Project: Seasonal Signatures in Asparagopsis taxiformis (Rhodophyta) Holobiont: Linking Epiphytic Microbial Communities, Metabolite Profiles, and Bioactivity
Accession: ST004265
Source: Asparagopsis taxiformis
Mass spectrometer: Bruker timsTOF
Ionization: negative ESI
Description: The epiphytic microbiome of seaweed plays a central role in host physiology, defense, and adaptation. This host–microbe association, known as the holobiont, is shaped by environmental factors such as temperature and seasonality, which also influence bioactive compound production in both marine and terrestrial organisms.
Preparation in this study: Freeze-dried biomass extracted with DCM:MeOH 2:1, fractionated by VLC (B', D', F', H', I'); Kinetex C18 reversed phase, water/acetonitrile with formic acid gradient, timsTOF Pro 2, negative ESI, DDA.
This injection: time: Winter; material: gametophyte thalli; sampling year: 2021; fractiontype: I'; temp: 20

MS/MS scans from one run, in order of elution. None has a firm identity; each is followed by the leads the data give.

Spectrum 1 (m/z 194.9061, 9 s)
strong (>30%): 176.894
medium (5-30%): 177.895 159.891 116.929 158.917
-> Likely inorganic or metal-containing ion. (p = 0.80)

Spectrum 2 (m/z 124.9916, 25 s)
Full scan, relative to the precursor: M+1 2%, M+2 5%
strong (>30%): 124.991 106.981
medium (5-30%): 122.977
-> C2H5O4S-; most likely C2H6O4S as [M-H]-. No structure assigned. (p = 0.98).
Structure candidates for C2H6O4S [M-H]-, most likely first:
50% Isethionic acid, O=S(=O)(O)CCO
5% 1-hydroxyethane-1-sulfonic acid, CC(O)S(=O)(=O)O
45% other
Peak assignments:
124.991: C2H5O4S- (precursor)
106.981: C2H3O3S- loss of H2O

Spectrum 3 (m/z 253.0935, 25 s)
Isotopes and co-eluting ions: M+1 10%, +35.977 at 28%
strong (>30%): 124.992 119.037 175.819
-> Composition C9H17O8-; not identified further. This scan alone may not settle the call. Much of the strong signal is not assigned to this ion.

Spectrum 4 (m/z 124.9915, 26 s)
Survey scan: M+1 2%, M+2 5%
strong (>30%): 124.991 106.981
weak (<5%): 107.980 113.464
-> C2H5O4S-; most likely C2H6O4S as [M-H]-. No structure assigned. (p = 0.77).
Structure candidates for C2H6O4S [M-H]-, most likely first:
21% Isethionic acid, O=S(=O)(O)CCO
5% 1-sulfanylethane-1,1,2,2-tetrol, OC(O)C(O)(O)S
74% other
Peak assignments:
124.991: C2H5O4S- (precursor)
106.981: C2H3O3S- loss of H2O

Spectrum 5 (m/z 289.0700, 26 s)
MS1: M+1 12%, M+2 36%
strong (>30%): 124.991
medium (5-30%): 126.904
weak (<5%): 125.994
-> Composition C9H18ClO8-; not identified further. This ion alone may not settle the call. Much of the strong signal is not assigned to this ion.

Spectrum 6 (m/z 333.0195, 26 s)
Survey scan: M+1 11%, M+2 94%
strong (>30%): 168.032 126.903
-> Ion formula probably C9H18BrO8-. This scan alone may not settle the call. Much of the strong signal is not assigned to this ion.

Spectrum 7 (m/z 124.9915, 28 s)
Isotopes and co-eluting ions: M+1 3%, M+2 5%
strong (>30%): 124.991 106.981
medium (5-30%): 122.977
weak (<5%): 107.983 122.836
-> Likely Isethionic acid, O=S(=O)(O)CCO (C2H6O4S, [M-H]-). (p = 0.73).
Structure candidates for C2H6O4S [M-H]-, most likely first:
73% Isethionic acid, O=S(=O)(O)CCO
27% other
Peak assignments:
124.991: C2H5O4S- (precursor)
106.981: C2H3O3S- loss of H2O

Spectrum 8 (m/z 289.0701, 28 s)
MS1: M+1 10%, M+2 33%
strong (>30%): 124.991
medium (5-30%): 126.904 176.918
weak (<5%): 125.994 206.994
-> Ion formula probably C9H18ClO8-. This ion alone may not settle the call. Much of the strong signal is not assigned to this ion.

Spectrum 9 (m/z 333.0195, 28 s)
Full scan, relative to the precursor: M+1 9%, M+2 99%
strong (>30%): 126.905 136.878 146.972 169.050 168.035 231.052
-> Ion formula probably C9H18BrO8-. This scan alone may not settle the call. Much of the strong signal is not assigned to this ion.

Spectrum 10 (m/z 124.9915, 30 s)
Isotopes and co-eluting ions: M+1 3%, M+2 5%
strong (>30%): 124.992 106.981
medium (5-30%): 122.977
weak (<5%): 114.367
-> C2H5O4S-; most likely C2H6O4S as [M-H]-. No structure assigned. (p = 0.98).
Structure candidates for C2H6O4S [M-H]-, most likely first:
50% Isethionic acid, O=S(=O)(O)CCO
5% 1-hydroxyethane-1-sulfonic acid, CC(O)S(=O)(=O)O
45% other
Peak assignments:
124.992: C2H5O4S- (precursor)
106.981: C2H3O3S- loss of H2O

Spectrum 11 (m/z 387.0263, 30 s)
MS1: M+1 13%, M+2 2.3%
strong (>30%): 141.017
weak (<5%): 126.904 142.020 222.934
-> Likely salt cluster ion: C10H15O10Na4-. (p = 0.82)

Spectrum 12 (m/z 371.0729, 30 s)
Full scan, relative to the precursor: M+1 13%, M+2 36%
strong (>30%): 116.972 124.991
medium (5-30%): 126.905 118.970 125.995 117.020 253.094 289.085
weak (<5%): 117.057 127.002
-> Likely inorganic or metal-containing ion. (p = 0.80)

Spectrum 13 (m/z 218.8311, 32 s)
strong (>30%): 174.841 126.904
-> Likely inorganic or metal-containing ion. (p = 0.80)

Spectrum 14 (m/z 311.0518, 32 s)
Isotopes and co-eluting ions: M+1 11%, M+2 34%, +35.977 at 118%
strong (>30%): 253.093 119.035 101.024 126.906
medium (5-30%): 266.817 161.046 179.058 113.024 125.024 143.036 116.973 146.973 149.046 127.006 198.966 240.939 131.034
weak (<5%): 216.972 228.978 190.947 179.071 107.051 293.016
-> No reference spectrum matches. Formula: undetermined.

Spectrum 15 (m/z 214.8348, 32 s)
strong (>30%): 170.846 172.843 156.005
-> Likely Dibromoacetic acid, O=C(O)C(Br)Br (C2H2Br2O2, [M-H]-). Class: Carboxylic acids and derivatives. (p = 0.80).
Structure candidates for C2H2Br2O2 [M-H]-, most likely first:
80% Dibromoacetic acid, O=C(O)C(Br)Br
20% other
Peak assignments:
170.846: CHBr2- loss of CO2

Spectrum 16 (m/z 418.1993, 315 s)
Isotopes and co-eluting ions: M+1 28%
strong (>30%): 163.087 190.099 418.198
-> C22H24N7O2-; most likely C22H25N7O2 as [M-H]-. No structure assigned. This scan alone may not settle the call. (p = 0.71).
Structure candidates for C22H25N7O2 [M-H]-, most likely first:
28% Cn1cc(-c2[nH]c3cc(NC(=O)C(N)C4CCCCC4)cc4c3c2C=NNC4=O)cn1
72% other
Peak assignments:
418.198: C22H24N7O2- (precursor)
190.099: C10H12N3O-
163.087: C7H9N5-•

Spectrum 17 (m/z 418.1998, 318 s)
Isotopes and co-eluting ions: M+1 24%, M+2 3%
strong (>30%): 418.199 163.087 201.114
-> Ion formula probably C22H24N7O2-. (p = 0.80).
Structure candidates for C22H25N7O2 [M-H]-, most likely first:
11% Cn1cc(-c2[nH]c3cc(NC(=O)C(N)C4CCCCC4)cc4c3c2C=NNC4=O)cn1
89% other
Peak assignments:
418.199: C22H24N7O2- (precursor)
201.114: C11H13N4-
163.087: C9H11N2O-

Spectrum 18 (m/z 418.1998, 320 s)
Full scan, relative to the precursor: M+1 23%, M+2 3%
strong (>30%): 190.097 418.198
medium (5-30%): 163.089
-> C22H24N7O2-; most likely C22H25N7O2 as [M-H]-. No structure assigned. This scan alone may not settle the call. (p = 0.71).
Structure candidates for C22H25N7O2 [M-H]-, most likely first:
28% Cn1cc(-c2[nH]c3cc(NC(=O)C(N)C4CCCCC4)cc4c3c2C=NNC4=O)cn1
72% other
Peak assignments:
418.198: C22H24N7O2- (precursor)
190.097: C8H10N6-•

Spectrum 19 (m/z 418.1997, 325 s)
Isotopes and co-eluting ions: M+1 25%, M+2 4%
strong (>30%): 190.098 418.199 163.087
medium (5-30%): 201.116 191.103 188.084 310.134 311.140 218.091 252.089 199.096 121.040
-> C22H24N7O2-; most likely C22H25N7O2 as [M-H]-. No structure assigned. (p = 0.74).
Peak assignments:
418.199: C22H24N7O2- (precursor)
311.140: C16H17N5O2-•
252.089: C13H10N5O- loss of C9H14N2O
218.091: C9H10N6O-•
201.116: C13H15NO-•
199.096: C6H11N6O2-
190.098: C10H12N3O-
188.084: C12H12O2-•
163.087: C9H11N2O-
121.040: C6H5N2O-
